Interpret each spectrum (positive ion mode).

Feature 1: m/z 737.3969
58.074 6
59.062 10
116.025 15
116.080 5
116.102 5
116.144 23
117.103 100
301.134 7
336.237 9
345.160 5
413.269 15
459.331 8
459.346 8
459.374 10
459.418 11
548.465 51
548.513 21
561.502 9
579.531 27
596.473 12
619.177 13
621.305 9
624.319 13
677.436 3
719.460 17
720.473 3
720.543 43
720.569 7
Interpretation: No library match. No formula scored well. Small ions: 117.103 C5H13N2O+, 116.144 C7H18N+. Observed at 4.8 min.

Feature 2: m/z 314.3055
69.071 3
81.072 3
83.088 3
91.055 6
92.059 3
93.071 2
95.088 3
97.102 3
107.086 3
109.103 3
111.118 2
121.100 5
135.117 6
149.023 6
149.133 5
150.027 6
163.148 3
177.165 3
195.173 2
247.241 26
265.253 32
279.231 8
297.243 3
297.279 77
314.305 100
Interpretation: Probably FA 18:1 methyl ester, C19H36O2, as [M+NH4]+. (p = 0.71). Observed at 4.8 min.
Assigned peaks: 314.305: C19H40NO2+ (precursor); 297.279: C19H37O2+ loss of NH3; 265.253: C18H33O+ loss of CH7NO; 247.241: C18H31+ loss of CH9NO2; 149.133: C11H17+ loss of C8H23NO2; 135.117: C10H15+ loss of C9H25NO2; 121.100: C9H13+ loss of C10H27NO2; 97.102: C7H13+; 91.055: C7H7+

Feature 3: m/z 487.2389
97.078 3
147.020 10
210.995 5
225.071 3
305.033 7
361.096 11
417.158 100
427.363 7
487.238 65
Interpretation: Ion C24H41O6P2+, likely [M+H]+ of C24H40O6P2; structure open. (p = 0.76). Observed at 5.1 min.
Assigned peaks: 487.238: C24H41O6P2+ (precursor); 417.158: C19H31O6P2+ loss of C5H10; 361.096: C15H23O6P2+ loss of C9H18; 305.033: C11H15O6P2+ loss of C13H26; 147.020: C5H8O3P+
Chance of each structure for C24H40O6P2 [M+H]+: CC(C)(C)COP1OCC2(CO1)COP(Oc1ccc(C(C)(C)C)cc1C(C)(C)C)OC2 (in silico) (0.20); other (0.80)

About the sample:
Species: Mus musculus
Study design: Untargeted lipidomics compares hepatic lipid profiles of wild type and knockout mice fed a high fat diet for 10 weeks. Each sample pooled liver tissue from three mice of the same group.
Material: liver
Genotype: knockout
Medium: high fat diet for 10 weeks
Method: QTOF positive mode
Title: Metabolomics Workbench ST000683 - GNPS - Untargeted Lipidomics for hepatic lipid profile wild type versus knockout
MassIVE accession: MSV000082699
